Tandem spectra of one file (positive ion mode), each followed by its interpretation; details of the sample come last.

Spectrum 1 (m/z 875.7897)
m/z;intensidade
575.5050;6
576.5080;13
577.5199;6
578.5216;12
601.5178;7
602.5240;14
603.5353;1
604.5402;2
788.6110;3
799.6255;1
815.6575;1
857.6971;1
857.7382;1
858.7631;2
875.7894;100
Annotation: Best ion formula, uncertain: C55H104NO6+. RT = 15.6 min

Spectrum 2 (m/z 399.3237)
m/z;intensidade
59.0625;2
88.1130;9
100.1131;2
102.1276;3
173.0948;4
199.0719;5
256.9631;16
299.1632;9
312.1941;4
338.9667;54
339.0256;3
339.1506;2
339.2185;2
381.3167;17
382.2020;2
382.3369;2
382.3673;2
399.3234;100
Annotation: Low-mass fragments fit 102.1276 C6H16N+, 88.1130 C5H14N+. No formula scored well. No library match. RT = 17.0 min

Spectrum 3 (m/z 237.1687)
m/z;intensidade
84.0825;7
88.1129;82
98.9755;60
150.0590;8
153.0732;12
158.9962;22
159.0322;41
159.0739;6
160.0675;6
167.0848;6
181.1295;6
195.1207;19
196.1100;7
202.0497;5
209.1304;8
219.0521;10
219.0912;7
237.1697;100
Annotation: Mass differences fit C3H6 to 195.1207. Low-mass fragments fit 88.1129 C5H14N+. No formula scored well. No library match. RT = 17.9 min

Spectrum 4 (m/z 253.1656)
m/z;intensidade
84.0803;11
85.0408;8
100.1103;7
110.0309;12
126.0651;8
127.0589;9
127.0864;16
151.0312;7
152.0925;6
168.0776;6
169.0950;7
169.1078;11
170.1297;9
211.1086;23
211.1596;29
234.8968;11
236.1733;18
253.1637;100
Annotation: The ion at 127.0864 would be the monomer if this is a proton-bound dimer. Low-mass fragments fit 85.0408 C3H5N2O+, 84.0803 C5H10N+. Commonly read as 84.0803 (lysine or pipecolate immonium), though other structures fit. No formula scored well. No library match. RT = 18.1 min

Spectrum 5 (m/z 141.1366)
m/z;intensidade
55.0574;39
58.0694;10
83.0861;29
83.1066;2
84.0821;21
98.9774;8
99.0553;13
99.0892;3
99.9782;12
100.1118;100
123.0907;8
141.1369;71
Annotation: Low-mass fragments fit 100.1118 C6H14N+. No formula scored well. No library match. RT = 18.1 min

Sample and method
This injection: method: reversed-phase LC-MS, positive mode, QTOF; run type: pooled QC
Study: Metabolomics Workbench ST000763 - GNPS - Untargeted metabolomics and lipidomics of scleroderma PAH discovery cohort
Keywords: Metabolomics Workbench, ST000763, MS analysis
